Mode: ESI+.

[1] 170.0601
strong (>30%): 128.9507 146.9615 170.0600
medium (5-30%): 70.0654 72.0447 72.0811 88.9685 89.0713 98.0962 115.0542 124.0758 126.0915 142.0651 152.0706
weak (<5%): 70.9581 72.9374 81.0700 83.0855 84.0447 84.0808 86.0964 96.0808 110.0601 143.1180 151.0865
Tentative composition C11H8NO+. Possibly formed in the source. Retention 0.9 min.

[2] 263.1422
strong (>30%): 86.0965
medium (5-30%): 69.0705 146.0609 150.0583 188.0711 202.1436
Likely Leu-met, CSCCC(NC(=O)C(N)CC(C)C)C(=O)O or a close isomer (C11H22N2O3S, [M+H]+). Class: Carboxylic acids and derivatives. Confidence 0.73. Retention 1.0 min.
Peak assignments: m/z 69.0705 C5H9+ | m/z 86.0965 C5H12N+ | m/z 150.0583 C5H12NO2S+ | m/z 202.1436 C10H20NO3+
Possible structures for C11H22N2O3S [M+H]+ (probability): Leu-met, CSCCC(NC(=O)C(N)CC(C)C)C(=O)O, p=18% | H-Ile-Met-OH, CCC(C)C(N)C(=O)NC(CCSC)C(=O)O, p=10% | none of these, p=72%

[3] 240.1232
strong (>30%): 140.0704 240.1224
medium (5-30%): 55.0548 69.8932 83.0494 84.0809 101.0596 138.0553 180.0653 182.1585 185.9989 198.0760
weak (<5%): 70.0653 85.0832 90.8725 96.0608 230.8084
Tentative composition C12H18NO4+. A better scan would help confirm this. Confidence 0.73. Retention 1.0 min.
Peak assignments: m/z 55.0548 C4H7+ | m/z 70.0653 C4H8N+ | m/z 83.0494 C5H7O+ | m/z 84.0809 C5H10N+ | m/z 101.0596 C5H9O2+ | m/z 138.0553 C7H8NO2+ | m/z 140.0704 C7H10NO2+ | m/z 180.0653 C9H10NO3+ | m/z 198.0760 C9H12NO4+ | m/z 240.1224 precursor

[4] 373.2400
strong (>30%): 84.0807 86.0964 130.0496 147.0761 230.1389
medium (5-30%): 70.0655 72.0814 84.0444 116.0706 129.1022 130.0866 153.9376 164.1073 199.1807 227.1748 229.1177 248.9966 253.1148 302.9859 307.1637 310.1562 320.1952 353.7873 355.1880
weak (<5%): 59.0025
Small ions: 164.1073 C10H14NO+, 147.0761 C5H11N2O3+, 130.0866 C6H12NO2+, 130.0496 C5H8NO3+, 129.1022 C6H13N2O+, 116.0706 C5H10NO2+, 86.0964 C5H12N+, 84.0807 C5H10N+, 84.0444 C4H6NO+, 72.0814 C4H10N+, 70.0655 C4H8N+. Commonly read as 86.0964 (leucine or isoleucine immonium), 84.0807 (lysine or pipecolate immonium), 70.0655 (proline immonium), though other structures fit. No formula scored well. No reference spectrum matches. Retention 0.8 min.

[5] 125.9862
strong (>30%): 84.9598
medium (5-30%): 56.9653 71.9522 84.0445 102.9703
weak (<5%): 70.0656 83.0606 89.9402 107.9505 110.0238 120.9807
Likely calcium adduct ion: CaC3H4NO2+. Confidence 0.65. Retention 0.9 min.

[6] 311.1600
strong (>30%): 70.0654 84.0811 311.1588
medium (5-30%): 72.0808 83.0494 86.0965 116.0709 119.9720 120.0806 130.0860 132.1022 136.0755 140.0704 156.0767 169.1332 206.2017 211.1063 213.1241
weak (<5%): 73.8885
Tentative composition C15H23N2O5+. Confidence 0.76. Retention 0.8 min.
Peak assignments: m/z 70.0654 C4H8N+ | m/z 72.0808 C4H10N+ | m/z 83.0494 C5H7O+ | m/z 84.0811 C5H10N+ | m/z 86.0965 C5H12N+ | m/z 116.0709 C5H10NO2+ | m/z 120.0806 C8H10N+ | m/z 130.0860 C6H12NO2+ | m/z 132.1022 C6H14NO2+ | m/z 136.0755 C8H10NO+ | m/z 140.0704 C7H10NO2+ | m/z 169.1332 C9H17N2O+ | m/z 213.1241 C10H17N2O3+ | m/z 311.1588 precursor

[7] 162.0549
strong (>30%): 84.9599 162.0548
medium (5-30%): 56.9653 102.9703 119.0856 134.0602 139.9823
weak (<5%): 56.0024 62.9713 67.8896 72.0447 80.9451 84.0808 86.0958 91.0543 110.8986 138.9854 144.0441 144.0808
The ion is C9H8NO2+. A better scan would help confirm this. Retention 1.0 min.

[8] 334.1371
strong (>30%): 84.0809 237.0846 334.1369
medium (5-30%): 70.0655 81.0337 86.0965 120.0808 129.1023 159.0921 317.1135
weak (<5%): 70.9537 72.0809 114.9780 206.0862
Ion C14H21N3NaO5+, likely [M+Na]+ of C14H21N3O5; structure open. Confidence 0.82. Retention 0.9 min.
Peak assignments: m/z 70.0655 C4H8N+ | m/z 72.0809 C4H10N+ | m/z 81.0337 C5H5O+ | m/z 84.0809 C5H10N+ | m/z 86.0965 C5H12N+ | m/z 120.0808 C8H10N+ | m/z 129.1023 C6H13N2O+ | m/z 159.0921 C10H11N2+ | m/z 237.0846 C9H14N2NaO4+ | m/z 334.1369 precursor
Possible structures for C14H21N3O5 [M+Na]+ (probability): CC(=O)NCC(=O)N1CCCC1C(=O)N1CCCC1C(=O)O (in silico), p=16% | CC(=O)N1CCCC1C(=O)NCC(=O)N1CCCC1C(=O)O, p=5% | CC(NC=O)C(=O)N1CCCC1C(=O)N1CCCC1C(=O)O (in silico), p=4% | none of these, p=75%

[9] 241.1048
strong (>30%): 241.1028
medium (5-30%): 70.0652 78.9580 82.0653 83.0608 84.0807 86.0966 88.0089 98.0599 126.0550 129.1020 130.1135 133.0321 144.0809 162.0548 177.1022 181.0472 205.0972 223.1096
Small ions: 144.0809 C10H10N+, 98.0599 C5H8NO+, 86.0966 C5H12N+, 84.0807 C5H10N+, 83.0608 C4H7N2+, 82.0653 C5H8N+, 70.0652 C4H8N+. Commonly read as 86.0966 (leucine or isoleucine immonium), 84.0807 (lysine or pipecolate immonium), 70.0652 (proline immonium), though other structures fit. No formula scored well. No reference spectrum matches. Retention 0.9 min.

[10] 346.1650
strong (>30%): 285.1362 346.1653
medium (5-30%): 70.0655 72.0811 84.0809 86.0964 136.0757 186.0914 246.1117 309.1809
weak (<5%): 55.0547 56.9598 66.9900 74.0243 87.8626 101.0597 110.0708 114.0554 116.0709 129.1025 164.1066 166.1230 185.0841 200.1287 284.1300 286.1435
[M+H]+ of C19H23NO5; best candidate, uncertain: COc1cccc(OC)c1OCCNCC1COc2ccccc2O1. A better scan would help confirm this. Confidence 0.51. Retention 1.0 min.
Peak assignments: m/z 55.0547 C4H7+ | m/z 70.0655 C4H8N+ | m/z 72.0811 C4H10N+ | m/z 74.0243 C2H4NO2+ | m/z 84.0809 C5H10N+ | m/z 86.0964 C5H12N+ | m/z 101.0597 C5H9O2+ | m/z 114.0554 C5H8NO2+ | m/z 116.0709 C5H10NO2+ | m/z 136.0757 C8H10NO+ | m/z 164.1066 C10H14NO+ | m/z 166.1230 C10H16NO+ | m/z 185.0841 C12H11NO+• | m/z 186.0914 C12H12NO+ | m/z 200.1287 C10H18NO3+ | m/z 246.1117 C14H16NO3+ | m/z 285.1362 C17H19NO3+• | m/z 286.1435 C17H20NO3+ | m/z 346.1653 precursor
Possible structures for C19H23NO5 [M+H]+ (probability): COc1cccc(OC)c1OCCNCC1COc2ccccc2O1, p=51% | none of these, p=49%

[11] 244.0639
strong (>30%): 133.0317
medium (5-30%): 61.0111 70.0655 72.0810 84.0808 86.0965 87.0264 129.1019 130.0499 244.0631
Ion C10H14NO4S+, likely [M+H]+ of C10H13NO4S; structure open. A better scan would help confirm this. Confidence 0.70. Retention 0.9 min.
Peak assignments: m/z 61.0111 C2H5S+ | m/z 70.0655 C4H8N+ | m/z 72.0810 C4H10N+ | m/z 84.0808 C5H10N+ | m/z 87.0264 C4H7S+ | m/z 130.0499 C5H8NO3+ | m/z 133.0317 C5H9O2S+ | m/z 244.0631 precursor

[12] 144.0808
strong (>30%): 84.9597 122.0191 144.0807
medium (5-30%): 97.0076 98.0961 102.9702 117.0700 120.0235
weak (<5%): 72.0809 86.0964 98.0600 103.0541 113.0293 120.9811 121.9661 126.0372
Tentative composition C10H10N+. The call may need more than this one scan. Retention 0.9 min.

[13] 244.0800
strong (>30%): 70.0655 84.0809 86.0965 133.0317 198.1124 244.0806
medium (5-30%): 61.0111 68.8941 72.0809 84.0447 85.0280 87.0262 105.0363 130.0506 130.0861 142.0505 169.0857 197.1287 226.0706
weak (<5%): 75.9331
Tentative composition C8H15NNaO6+. The call may need more than this one scan. Retention 1.0 min.

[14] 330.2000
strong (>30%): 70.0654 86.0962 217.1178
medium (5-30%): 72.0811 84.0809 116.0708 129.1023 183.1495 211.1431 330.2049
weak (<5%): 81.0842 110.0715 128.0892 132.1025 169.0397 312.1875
[M+H]+ of C15H27N3O5; a weak lead is Ile-Pro-Thr, CCC(C)C(N)C(=O)N1CCCC1C(=O)NC(C(=O)O)C(C)O or something close to it. Class: Carboxylic acids and derivatives. Confidence 0.60. Retention 0.9 min.
Peak assignments: m/z 70.0654 C4H8N+ | m/z 72.0811 C4H10N+ | m/z 84.0809 C5H10N+ | m/z 86.0962 C5H12N+ | m/z 110.0715 C5H8N3+ | m/z 116.0708 C5H10NO2+ | m/z 129.1023 C6H13N2O+ | m/z 183.1495 C10H19N2O+ | m/z 211.1431 C11H19N2O2+ | m/z 217.1178 C9H17N2O4+ | m/z 330.2049 precursor
Possible structures for C15H27N3O5 [M+H]+ (probability): Ile-Pro-Thr, CCC(C)C(N)C(=O)N1CCCC1C(=O)NC(C(=O)O)C(C)O, p=60% | Leu-Pro-Thr, CC(C)CC(N)C(=O)N1CCCC1C(=O)NC(C(=O)O)C(C)O, p=12% | none of these, p=28%

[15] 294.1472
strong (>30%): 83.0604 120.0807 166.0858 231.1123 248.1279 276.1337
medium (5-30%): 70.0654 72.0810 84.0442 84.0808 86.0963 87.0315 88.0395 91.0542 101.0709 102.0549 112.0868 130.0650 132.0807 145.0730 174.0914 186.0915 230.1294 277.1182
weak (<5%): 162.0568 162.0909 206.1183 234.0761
Small ions: 132.0807 C9H10N+, 130.0650 C9H8N+, 120.0807 C8H10N+, 112.0868 C5H10N3+, 102.0549 C4H8NO2+, 101.0709 C4H9N2O+, 91.0542 C7H7+, 88.0395 C3H6NO2+, 86.0963 C5H12N+, 84.0808 C5H10N+, 84.0442 C4H6NO+, 83.0604 C4H7N2+, 72.0810 C4H10N+, 70.0654 C4H8N+. Commonly read as 120.0807 (phenylalanine immonium), 84.0808 (lysine or pipecolate immonium), 84.0442 (glutamate or glutamine fragment), though other structures fit. No formula scored well. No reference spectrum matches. Retention 0.8 min.

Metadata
Source: Mus musculus
MS platform: Q Exactive
This injection: sleep: sleep deprivation; extract: methanol-water (1:1); latitude and longitude as deposited: 42.06 N, 87.67 W; time: post stress; strain: C57BL/6N; treatment: MV; method: C18 reverse phase, positive mode, Q Exactive; material: stool
Data set: ONR Primary - Stool
MassIVE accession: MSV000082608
